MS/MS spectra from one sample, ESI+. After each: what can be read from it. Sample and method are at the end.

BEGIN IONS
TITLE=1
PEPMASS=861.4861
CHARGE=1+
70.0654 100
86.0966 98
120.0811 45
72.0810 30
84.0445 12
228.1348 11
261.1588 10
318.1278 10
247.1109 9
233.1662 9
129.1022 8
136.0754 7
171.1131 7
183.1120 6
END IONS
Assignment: Fragments with one fitting formula: 171.1131 C8H15N2O2+, 120.0811 C8H10N+, 86.0966 C5H12N+, 84.0445 C4H6NO+, 72.0810 C4H10N+, 70.0654 C4H8N+. Possible markers: 120.0811 (phenylalanine immonium), 86.0966 (leucine or isoleucine immonium), 70.0654 (proline immonium). Observed at 3.5 min.

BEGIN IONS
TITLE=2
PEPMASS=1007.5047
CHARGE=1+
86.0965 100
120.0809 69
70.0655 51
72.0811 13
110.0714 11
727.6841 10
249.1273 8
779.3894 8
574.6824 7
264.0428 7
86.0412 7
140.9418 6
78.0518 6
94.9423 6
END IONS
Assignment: Fragments with one fitting formula: 120.0809 C8H10N+, 110.0714 C5H8N3+, 86.0965 C5H12N+, 72.0811 C4H10N+, 70.0655 C4H8N+. Possible markers: 120.0809 (phenylalanine immonium), 86.0965 (leucine or isoleucine immonium), 70.0655 (proline immonium). Observed at 3.6 min.

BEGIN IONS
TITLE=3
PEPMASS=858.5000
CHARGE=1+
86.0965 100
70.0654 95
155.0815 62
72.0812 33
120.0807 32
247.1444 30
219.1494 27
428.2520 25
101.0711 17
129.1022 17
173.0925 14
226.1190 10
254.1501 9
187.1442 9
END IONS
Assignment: Fragments with one fitting formula: 173.0925 C7H13N2O3+, 155.0815 C7H11N2O2+, 120.0807 C8H10N+, 101.0711 C4H9N2O+, 86.0965 C5H12N+, 72.0812 C4H10N+, 70.0654 C4H8N+. Possible markers: 120.0807 (phenylalanine immonium), 86.0965 (leucine or isoleucine immonium), 70.0654 (proline immonium). Observed at 3.6 min.

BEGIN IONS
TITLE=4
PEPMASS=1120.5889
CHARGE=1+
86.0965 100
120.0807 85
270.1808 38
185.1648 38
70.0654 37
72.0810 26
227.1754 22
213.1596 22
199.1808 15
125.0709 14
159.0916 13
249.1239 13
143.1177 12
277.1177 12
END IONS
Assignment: Fragments with one fitting formula: 159.0916 C10H11N2+, 143.1177 C7H15N2O+, 125.0709 C6H9N2O+, 120.0807 C8H10N+, 86.0965 C5H12N+, 72.0810 C4H10N+, 70.0654 C4H8N+. Possible markers: 120.0807 (phenylalanine immonium), 86.0965 (leucine or isoleucine immonium), 70.0654 (proline immonium). Observed at 3.8 min.

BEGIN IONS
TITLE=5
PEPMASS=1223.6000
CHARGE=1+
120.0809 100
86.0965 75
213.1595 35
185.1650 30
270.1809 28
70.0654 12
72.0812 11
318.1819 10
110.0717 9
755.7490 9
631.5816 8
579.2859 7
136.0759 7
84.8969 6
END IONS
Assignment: Fragments with one fitting formula: 136.0759 C8H10NO+, 120.0809 C8H10N+, 86.0965 C5H12N+, 72.0812 C4H10N+, 70.0654 C4H8N+. Possible markers: 120.0809 (phenylalanine immonium), 86.0965 (leucine or isoleucine immonium). Observed at 3.8 min.

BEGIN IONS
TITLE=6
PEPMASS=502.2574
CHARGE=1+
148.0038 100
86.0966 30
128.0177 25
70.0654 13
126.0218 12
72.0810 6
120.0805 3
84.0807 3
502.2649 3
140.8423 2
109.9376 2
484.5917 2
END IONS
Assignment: Fragments with one fitting formula: 86.0966 C5H12N+, 72.0810 C4H10N+, 70.0654 C4H8N+. Possible markers: 86.0966 (leucine or isoleucine immonium). Observed at 3.9 min.

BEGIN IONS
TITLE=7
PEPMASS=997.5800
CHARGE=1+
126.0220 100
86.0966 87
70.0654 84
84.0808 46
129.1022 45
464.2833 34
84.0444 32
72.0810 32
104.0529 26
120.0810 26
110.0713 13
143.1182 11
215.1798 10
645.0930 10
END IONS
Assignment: Fragments with one fitting formula: 143.1182 C7H15N2O+, 120.0810 C8H10N+, 110.0713 C5H8N3+, 86.0966 C5H12N+, 84.0808 C5H10N+, 84.0444 C4H6NO+, 72.0810 C4H10N+, 70.0654 C4H8N+. Possible markers: 120.0810 (phenylalanine immonium), 86.0966 (leucine or isoleucine immonium), 84.0808 (lysine or pipecolate immonium). Observed at 3.9 min.

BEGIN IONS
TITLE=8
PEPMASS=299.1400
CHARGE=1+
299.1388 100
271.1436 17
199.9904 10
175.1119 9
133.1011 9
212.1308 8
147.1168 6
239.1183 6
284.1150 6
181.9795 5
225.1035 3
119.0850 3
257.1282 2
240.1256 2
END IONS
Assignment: Reads as calcium adduct ion (CaC10H28N2O3Cl+). Observed at 4.0 min.

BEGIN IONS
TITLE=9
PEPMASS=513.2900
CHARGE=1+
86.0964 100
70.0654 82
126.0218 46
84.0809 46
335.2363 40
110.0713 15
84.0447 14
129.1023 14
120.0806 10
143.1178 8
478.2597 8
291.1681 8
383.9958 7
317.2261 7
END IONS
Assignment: Fragments with one fitting formula: 143.1178 C7H15N2O+, 120.0806 C8H10N+, 110.0713 C5H8N3+, 86.0964 C5H12N+, 84.0809 C5H10N+, 84.0447 C4H6NO+, 70.0654 C4H8N+. Possible markers: 110.0713 (histidine immonium), 86.0964 (leucine or isoleucine immonium), 84.0809 (lysine or pipecolate immonium). Observed at 4.1 min.

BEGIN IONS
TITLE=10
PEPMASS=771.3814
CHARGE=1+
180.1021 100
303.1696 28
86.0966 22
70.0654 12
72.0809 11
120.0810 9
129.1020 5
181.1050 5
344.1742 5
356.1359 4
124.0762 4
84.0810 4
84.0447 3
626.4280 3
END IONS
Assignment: Fragments with one fitting formula: 120.0810 C8H10N+, 86.0966 C5H12N+, 72.0809 C4H10N+, 70.0654 C4H8N+. Possible markers: 86.0966 (leucine or isoleucine immonium). Observed at 4.4 min.

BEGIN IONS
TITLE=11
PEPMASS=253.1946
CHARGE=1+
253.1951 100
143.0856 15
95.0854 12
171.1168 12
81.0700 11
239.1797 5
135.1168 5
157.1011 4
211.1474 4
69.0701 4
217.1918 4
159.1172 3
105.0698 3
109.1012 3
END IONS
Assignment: [M+H-2H2O]+ of C19H28O2; best candidate, uncertain: Dehydroepiandrosterone, CC12CCC3C(CC=C4CC(O)CCC43C)C1CCC2=O. Observed at 4.5 min.
Possible structures for C19H28O2 [M+H-2H2O]+ (probability): 0.64 Dehydroepiandrosterone, CC12CCC3C(CC=C4CC(O)CCC43C)C1CCC2=O; 0.05 COC(=O)CCCCCC1CC2C1C1C3C4CCC4C3C21; 0.31 not listed
Assigned peaks: 69.0701 = C5H9+ (loss of C14H16); 81.0700 = C6H9+ (loss of C13H16); 95.0854 = C7H11+ (loss of C12H14); 105.0698 = C8H9+ (loss of C11H16); 109.1012 = C8H13+ (loss of C11H12); 135.1168 = C10H15+ (loss of C9H10); 143.0856 = C11H11+ (loss of C8H14); 157.1011 = C12H13+ (loss of C7H12); 159.1172 = C12H15+ (loss of C7H10); 171.1168 = C13H15+ (loss of C6H10); 211.1474 = C16H19+ (loss of C3H6); 239.1797 = C18H23+ (loss of CH2); 253.1951 = precursor

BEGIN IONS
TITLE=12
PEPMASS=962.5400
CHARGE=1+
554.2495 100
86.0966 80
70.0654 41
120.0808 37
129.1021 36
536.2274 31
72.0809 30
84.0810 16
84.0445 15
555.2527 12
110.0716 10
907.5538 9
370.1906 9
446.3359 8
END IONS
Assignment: Fragments with one fitting formula: 120.0808 C8H10N+, 110.0716 C5H8N3+, 86.0966 C5H12N+, 84.0810 C5H10N+, 84.0445 C4H6NO+, 72.0809 C4H10N+, 70.0654 C4H8N+. Possible markers: 120.0808 (phenylalanine immonium), 86.0966 (leucine or isoleucine immonium), 84.0810 (lysine or pipecolate immonium). Observed at 4.5 min.

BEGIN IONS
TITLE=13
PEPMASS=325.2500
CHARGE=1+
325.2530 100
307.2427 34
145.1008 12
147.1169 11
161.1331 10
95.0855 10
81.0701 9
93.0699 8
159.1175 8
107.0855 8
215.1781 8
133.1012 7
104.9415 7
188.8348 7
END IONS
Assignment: Fragments with one fitting formula: 161.1331 C12H17+, 159.1175 C12H15+, 147.1169 C11H15+, 145.1008 C11H13+, 133.1012 C10H13+, 107.0855 C8H11+, 95.0855 C7H11+, 93.0699 C7H9+, 81.0701 C6H9+. Observed at 4.7 min.

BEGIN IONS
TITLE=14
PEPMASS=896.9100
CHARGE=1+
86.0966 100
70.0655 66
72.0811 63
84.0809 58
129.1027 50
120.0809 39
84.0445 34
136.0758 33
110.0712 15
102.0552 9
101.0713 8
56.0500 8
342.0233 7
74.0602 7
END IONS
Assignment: Fragments with one fitting formula: 136.0758 C8H10NO+, 120.0809 C8H10N+, 110.0712 C5H8N3+, 102.0552 C4H8NO2+, 101.0713 C4H9N2O+, 86.0966 C5H12N+, 84.0809 C5H10N+, 84.0445 C4H6NO+, 74.0602 C3H8NO+, 72.0811 C4H10N+, 70.0655 C4H8N+, 56.0500 C3H6N+. Possible markers: 136.0758 (tyrosine immonium), 120.0809 (phenylalanine immonium), 86.0966 (leucine or isoleucine immonium). Observed at 4.8 min.

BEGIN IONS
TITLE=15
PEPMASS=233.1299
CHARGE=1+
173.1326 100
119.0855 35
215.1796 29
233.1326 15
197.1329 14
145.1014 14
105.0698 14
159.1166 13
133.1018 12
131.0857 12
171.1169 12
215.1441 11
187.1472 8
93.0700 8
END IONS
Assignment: Fragments with one fitting formula: 171.1169 C13H15+, 159.1166 C12H15+, 145.1014 C11H13+, 133.1018 C10H13+, 131.0857 C10H11+, 119.0855 C9H11+, 105.0698 C8H9+, 93.0700 C7H9+. Formula candidates: C16H18Na+ (score 0.12, explains 75%). Observed at 5.0 min.

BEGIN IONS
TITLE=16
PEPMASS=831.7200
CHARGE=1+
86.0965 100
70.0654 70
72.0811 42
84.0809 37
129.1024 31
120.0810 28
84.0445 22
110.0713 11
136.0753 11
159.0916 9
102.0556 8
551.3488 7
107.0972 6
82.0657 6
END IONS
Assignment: Fragments with one fitting formula: 159.0916 C10H11N2+, 120.0810 C8H10N+, 110.0713 C5H8N3+, 102.0556 C4H8NO2+, 86.0965 C5H12N+, 84.0809 C5H10N+, 84.0445 C4H6NO+, 82.0657 C5H8N+, 72.0811 C4H10N+, 70.0654 C4H8N+. Possible markers: 120.0810 (phenylalanine immonium), 86.0965 (leucine or isoleucine immonium), 84.0809 (lysine or pipecolate immonium). Observed at 5.0 min.

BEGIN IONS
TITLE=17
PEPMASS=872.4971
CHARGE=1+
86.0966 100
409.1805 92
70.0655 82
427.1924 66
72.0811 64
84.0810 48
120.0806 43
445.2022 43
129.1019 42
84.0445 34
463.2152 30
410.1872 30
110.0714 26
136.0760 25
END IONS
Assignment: Fragments with one fitting formula: 136.0760 C8H10NO+, 120.0806 C8H10N+, 110.0714 C5H8N3+, 86.0966 C5H12N+, 84.0810 C5H10N+, 84.0445 C4H6NO+, 72.0811 C4H10N+, 70.0655 C4H8N+. Possible markers: 136.0760 (tyrosine immonium), 120.0806 (phenylalanine immonium), 110.0714 (histidine immonium). Observed at 5.1 min.

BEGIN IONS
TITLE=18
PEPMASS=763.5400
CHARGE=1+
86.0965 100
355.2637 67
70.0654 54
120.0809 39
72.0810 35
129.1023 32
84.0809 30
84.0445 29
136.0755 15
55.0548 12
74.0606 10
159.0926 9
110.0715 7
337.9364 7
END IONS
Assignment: Fragments with one fitting formula: 136.0755 C8H10NO+, 120.0809 C8H10N+, 110.0715 C5H8N3+, 86.0965 C5H12N+, 84.0809 C5H10N+, 84.0445 C4H6NO+, 74.0606 C3H8NO+, 72.0810 C4H10N+, 70.0654 C4H8N+, 55.0548 C4H7+. Possible markers: 120.0809 (phenylalanine immonium), 86.0965 (leucine or isoleucine immonium), 84.0809 (lysine or pipecolate immonium). Observed at 5.1 min.

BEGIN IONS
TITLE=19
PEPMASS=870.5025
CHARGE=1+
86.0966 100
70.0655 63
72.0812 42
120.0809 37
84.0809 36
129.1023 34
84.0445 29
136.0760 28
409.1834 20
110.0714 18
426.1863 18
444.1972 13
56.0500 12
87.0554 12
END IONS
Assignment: Fragments with one fitting formula: 136.0760 C8H10NO+, 120.0809 C8H10N+, 110.0714 C5H8N3+, 87.0554 C3H7N2O+, 86.0966 C5H12N+, 84.0809 C5H10N+, 84.0445 C4H6NO+, 72.0812 C4H10N+, 70.0655 C4H8N+, 56.0500 C3H6N+. Possible markers: 136.0760 (tyrosine immonium), 120.0809 (phenylalanine immonium), 110.0714 (histidine immonium). Observed at 5.1 min.

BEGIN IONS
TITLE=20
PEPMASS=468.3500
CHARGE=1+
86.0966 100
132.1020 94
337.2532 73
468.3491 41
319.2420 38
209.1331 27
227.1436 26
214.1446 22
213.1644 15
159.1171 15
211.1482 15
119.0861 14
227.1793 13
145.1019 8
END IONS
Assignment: Fragments with one fitting formula: 159.1171 C12H15+, 145.1019 C11H13+, 132.1020 C6H14NO2+, 119.0861 C9H11+, 86.0966 C5H12N+. Possible markers: 86.0966 (leucine or isoleucine immonium). Formula candidates: C27H50NO3S+ (score 0.43, explains 78%). Observed at 5.2 min.

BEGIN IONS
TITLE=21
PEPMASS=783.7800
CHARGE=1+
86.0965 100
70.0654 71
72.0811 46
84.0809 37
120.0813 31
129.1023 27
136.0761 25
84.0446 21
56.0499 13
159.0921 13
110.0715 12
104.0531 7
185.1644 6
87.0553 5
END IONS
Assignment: Fragments with one fitting formula: 159.0921 C10H11N2+, 136.0761 C8H10NO+, 120.0813 C8H10N+, 110.0715 C5H8N3+, 87.0553 C3H7N2O+, 86.0965 C5H12N+, 84.0809 C5H10N+, 84.0446 C4H6NO+, 72.0811 C4H10N+, 70.0654 C4H8N+, 56.0499 C3H6N+. Possible markers: 136.0761 (tyrosine immonium), 120.0813 (phenylalanine immonium), 86.0965 (leucine or isoleucine immonium). Observed at 5.2 min.

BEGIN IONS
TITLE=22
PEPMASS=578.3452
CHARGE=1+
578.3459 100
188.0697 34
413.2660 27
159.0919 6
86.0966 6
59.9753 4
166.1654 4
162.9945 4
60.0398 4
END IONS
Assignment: Likely Phe-CA, CC(CCC(=O)NC(Cc1ccccc1)C(=O)O)C1CCC2C3C(O)CC4CC(O)CCC4(C)C3CC(O)C12C or a close isomer (C33H49NO6, [M+Na]+). Likely class: Steroids and steroid derivatives. This scan alone may not settle the call. Observed at 5.2 min.
Possible structures for C33H49NO6 [M+Na]+ (probability): 0.10 Phe-CA, CC(CCC(=O)NC(Cc1ccccc1)C(=O)O)C1CCC2C3C(O)CC4CC(O)CCC4(C)C3CC(O)C12C; 0.90 not listed
Assigned peaks: 86.0966 = C5H12N+; 188.0697 = C11H10NO2+; 413.2660 = C24H38NaO4+ (loss of C9H11NO2); 578.3459 = precursor

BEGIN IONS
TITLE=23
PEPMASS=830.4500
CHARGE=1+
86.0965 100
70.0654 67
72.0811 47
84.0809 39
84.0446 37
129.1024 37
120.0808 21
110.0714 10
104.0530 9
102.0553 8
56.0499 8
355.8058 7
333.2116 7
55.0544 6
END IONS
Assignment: Fragments with one fitting formula: 120.0808 C8H10N+, 110.0714 C5H8N3+, 102.0553 C4H8NO2+, 86.0965 C5H12N+, 84.0809 C5H10N+, 84.0446 C4H6NO+, 72.0811 C4H10N+, 70.0654 C4H8N+, 56.0499 C3H6N+, 55.0544 C4H7+. Possible markers: 120.0808 (phenylalanine immonium), 86.0965 (leucine or isoleucine immonium), 84.0809 (lysine or pipecolate immonium). Observed at 5.3 min.

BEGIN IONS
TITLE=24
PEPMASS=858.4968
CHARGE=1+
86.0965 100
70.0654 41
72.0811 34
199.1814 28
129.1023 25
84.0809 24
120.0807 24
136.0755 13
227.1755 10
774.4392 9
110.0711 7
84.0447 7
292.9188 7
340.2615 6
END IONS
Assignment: Fragments with one fitting formula: 136.0755 C8H10NO+, 120.0807 C8H10N+, 110.0711 C5H8N3+, 86.0965 C5H12N+, 84.0809 C5H10N+, 84.0447 C4H6NO+, 72.0811 C4H10N+, 70.0654 C4H8N+. Possible markers: 120.0807 (phenylalanine immonium), 86.0965 (leucine or isoleucine immonium), 84.0809 (lysine or pipecolate immonium). Observed at 5.5 min.

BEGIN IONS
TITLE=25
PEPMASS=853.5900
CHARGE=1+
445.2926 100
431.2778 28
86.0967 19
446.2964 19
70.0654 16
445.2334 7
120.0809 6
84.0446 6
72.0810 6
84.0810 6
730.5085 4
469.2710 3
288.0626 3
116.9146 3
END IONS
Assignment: Fragments with one fitting formula: 120.0809 C8H10N+, 86.0967 C5H12N+, 84.0810 C5H10N+, 84.0446 C4H6NO+, 72.0810 C4H10N+, 70.0654 C4H8N+. Possible markers: 86.0967 (leucine or isoleucine immonium), 70.0654 (proline immonium). Observed at 5.6 min.

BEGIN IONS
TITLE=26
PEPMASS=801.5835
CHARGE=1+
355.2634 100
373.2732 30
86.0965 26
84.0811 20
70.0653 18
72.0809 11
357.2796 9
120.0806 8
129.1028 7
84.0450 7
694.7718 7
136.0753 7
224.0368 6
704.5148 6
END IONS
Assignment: Fragments with one fitting formula: 120.0806 C8H10N+, 86.0965 C5H12N+, 84.0811 C5H10N+, 84.0450 C4H6NO+, 72.0809 C4H10N+, 70.0653 C4H8N+. Possible markers: 86.0965 (leucine or isoleucine immonium), 84.0811 (lysine or pipecolate immonium), 70.0653 (proline immonium). Observed at 5.6 min.

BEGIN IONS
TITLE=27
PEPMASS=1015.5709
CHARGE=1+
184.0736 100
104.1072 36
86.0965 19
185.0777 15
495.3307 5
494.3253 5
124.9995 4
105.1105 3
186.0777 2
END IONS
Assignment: Fragments with one fitting formula: 104.1072 C5H14NO+, 86.0965 C5H12N+. Possible markers: 104.1072 (choline). Observed at 5.8 min.

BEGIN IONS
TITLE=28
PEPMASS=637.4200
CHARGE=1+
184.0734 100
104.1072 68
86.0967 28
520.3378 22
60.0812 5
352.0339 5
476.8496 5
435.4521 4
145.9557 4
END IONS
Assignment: Fragments with one fitting formula: 104.1072 C5H14NO+, 86.0967 C5H12N+. Possible markers: 104.1072 (choline). Observed at 6.0 min.

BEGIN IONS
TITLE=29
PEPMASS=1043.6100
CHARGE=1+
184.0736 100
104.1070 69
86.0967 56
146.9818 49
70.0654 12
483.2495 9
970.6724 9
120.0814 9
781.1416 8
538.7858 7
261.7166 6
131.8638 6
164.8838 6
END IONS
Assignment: Fragments with one fitting formula: 120.0814 C8H10N+, 104.1070 C5H14NO+, 86.0967 C5H12N+, 70.0654 C4H8N+. Possible markers: 104.1070 (choline). Observed at 6.1 min.

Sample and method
Organism or sample type: Mus musculus
Acquired on: Q Exactive
Sample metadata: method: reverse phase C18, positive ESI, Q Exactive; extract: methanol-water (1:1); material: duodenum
Data set: ABX 3D Mouse Plates 1-16
Repository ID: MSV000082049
